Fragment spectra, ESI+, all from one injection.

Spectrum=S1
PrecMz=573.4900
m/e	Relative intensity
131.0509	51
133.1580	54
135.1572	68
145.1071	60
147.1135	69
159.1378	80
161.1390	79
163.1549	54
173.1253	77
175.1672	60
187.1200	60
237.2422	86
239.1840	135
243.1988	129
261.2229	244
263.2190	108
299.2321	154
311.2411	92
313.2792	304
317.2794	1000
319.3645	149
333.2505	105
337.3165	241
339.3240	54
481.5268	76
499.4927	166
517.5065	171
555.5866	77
Best ion formula, uncertain: C34H69O4S+. A better scan would help confirm this. RT = 1645 s

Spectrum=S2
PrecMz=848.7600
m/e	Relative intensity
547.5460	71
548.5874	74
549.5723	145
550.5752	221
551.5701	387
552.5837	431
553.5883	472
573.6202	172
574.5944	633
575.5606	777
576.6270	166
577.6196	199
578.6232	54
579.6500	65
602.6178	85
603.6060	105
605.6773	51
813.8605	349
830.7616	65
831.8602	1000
Best ion formula, uncertain: C53H100NO6+. What was isolated is the M+2 isotope of that ion. RT = 1647 s

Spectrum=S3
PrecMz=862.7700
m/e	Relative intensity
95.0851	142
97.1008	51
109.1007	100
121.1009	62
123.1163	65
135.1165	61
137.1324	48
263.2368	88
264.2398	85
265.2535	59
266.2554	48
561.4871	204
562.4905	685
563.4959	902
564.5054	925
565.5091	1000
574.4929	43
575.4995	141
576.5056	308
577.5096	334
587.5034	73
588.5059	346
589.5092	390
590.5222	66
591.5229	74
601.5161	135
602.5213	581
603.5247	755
Best ion formula, uncertain: C54H102NO6+. What was isolated is the M+2 isotope of that ion. RT = 1653 s

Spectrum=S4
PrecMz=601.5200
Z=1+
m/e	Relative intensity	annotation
91.0538	63	C7H7+
93.0694	191	C7H9+
95.0851	688	C7H11+
97.1007	212	C7H13+
105.0694	59	C8H9+
107.0851	179	C8H11+
109.1008	467	C8H13+
111.0800	53	C7H11O+
111.1164	96	C8H15+
119.0852	78	C9H11+
121.1009	379	C9H13+
123.1165	283	C9H15+
133.1009	123	C10H13+
135.1165	338	C10H15+
137.1322	140	C10H17+
147.1166	91	C11H15+
149.1322	203	C11H17+
151.1478	85	C11H19+
153.1270	55	C10H17O+
161.1322	98	C12H17+
163.1478	117	C12H19+
175.1477	95	C13H19+
177.1636	45	C13H21+
245.2257	82	C18H29+
247.2415	98	C18H31+
263.2363	240	C18H31O+
265.2521	169	C18H33O+
601.5164	1000	C39H69O4+ (precursor)
Ion C39H69O4+, likely [M+H-H2O]+ of C39H70O5; structure open. RT = 1642 s

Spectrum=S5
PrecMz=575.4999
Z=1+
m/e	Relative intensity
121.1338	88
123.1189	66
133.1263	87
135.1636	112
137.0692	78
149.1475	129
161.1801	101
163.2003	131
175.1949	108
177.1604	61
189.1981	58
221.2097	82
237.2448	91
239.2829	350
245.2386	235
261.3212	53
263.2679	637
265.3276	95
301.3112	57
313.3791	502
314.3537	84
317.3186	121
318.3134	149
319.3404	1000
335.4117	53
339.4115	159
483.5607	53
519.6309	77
Ion formula C37H67O4+; adduct and structure open. A better scan would help confirm this. RT = 1647 s

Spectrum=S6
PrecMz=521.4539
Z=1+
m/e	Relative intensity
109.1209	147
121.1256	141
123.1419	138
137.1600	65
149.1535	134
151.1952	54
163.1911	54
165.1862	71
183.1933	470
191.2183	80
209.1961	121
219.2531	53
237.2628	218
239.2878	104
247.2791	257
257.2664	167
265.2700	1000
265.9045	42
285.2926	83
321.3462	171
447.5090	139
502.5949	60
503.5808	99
Ion formula C33H61O4+; adduct and structure open. A better scan would help confirm this. RT = 1634 s

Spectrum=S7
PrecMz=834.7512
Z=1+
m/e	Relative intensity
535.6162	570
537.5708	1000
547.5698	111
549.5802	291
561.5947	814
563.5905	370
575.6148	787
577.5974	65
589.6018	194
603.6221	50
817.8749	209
Best ion formula, uncertain: C52H100NO6+. RT = 1651 s

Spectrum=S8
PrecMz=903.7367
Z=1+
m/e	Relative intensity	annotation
599.5342	45	C38H72NaO3+
601.6118	97
602.6382	40
603.6299	49
621.6173	694	C41H81O3+
623.5764	1000	C43H75O2+
625.5925	74
885.8511	155
Ion C57H100NaO6+, likely [M+Na]+ of C57H100O6; structure open. Class: Glycerolipids. A better scan would help confirm this. RT = 1643 s

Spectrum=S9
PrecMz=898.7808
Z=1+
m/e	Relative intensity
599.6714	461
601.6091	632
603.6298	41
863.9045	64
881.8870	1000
Ion formula C57H104NO6+; adduct and structure open. A better scan would help confirm this. RT = 1640 s

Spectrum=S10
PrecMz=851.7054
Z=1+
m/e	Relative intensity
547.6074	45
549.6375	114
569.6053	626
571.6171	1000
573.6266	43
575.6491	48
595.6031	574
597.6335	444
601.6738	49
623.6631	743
Ion formula C53H96NaO6+; adduct and structure open. A better scan would help confirm this. RT = 1636 s

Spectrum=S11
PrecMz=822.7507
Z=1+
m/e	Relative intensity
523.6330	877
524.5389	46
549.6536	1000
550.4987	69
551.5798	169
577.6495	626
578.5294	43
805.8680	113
Ion formula C51H100NO6+; adduct and structure open. A better scan would help confirm this. RT = 1661 s

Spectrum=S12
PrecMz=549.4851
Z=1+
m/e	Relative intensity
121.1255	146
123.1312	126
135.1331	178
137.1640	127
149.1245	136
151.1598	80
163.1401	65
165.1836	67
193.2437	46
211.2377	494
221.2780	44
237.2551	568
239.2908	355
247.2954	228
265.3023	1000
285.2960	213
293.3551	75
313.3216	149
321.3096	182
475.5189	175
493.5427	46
Ion formula C35H65O4+; adduct and structure open. A better scan would help confirm this. RT = 1663 s

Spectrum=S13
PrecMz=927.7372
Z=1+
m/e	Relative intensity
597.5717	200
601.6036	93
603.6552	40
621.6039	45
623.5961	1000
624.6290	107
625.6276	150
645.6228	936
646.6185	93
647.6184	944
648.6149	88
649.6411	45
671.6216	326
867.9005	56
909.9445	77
Best ion formula, uncertain: C59H100NaO6+. A better scan would help confirm this. RT = 1635 s

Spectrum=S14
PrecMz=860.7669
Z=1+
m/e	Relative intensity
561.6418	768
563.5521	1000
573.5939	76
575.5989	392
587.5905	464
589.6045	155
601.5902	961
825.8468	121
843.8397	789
Ion formula C54H102NO6+; adduct and structure open. A better scan would help confirm this. RT = 1650 s

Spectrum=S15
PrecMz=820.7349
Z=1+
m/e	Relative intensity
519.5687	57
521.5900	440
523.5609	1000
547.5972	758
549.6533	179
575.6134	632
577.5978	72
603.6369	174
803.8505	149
Best ion formula, uncertain: C51H98NO6+. A better scan would help confirm this. RT = 1638 s

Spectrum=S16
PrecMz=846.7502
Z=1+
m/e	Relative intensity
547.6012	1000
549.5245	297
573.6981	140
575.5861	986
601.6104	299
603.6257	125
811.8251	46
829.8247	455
Ion formula C53H100NO6+; adduct and structure open. A better scan would help confirm this. RT = 1632 s

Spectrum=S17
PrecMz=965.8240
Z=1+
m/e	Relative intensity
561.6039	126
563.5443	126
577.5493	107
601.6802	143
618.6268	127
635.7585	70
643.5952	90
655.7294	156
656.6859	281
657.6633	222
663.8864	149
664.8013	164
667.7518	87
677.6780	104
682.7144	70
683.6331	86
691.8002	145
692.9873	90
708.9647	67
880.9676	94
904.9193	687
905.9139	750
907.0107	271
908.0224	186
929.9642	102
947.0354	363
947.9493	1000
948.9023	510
Best ion formula, uncertain: C61H109N2O6+. Another ion of the same compound would help confirm this. RT = 1658 s

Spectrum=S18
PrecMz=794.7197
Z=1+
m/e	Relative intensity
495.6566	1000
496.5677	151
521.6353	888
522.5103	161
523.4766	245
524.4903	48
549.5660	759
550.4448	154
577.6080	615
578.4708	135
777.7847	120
Best ion formula, uncertain: C49H96NO6+. RT = 1630 s

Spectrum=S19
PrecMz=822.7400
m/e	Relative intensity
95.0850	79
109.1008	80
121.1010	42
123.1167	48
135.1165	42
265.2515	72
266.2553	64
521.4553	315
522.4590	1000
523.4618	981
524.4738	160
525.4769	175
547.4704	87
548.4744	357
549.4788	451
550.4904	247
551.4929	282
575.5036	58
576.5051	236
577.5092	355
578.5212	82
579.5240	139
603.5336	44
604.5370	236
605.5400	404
Best ion formula, uncertain: C51H98NO6+. What was isolated is the M+2 isotope of that ion. RT = 1633 s

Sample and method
Mass spectrometer: LTQ Velos ETD
Preparation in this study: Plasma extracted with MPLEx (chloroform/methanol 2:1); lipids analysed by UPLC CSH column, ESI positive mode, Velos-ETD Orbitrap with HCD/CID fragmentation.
Method: LC-MS/MS lipidomics, positive mode
Run type: pooled QC
Title: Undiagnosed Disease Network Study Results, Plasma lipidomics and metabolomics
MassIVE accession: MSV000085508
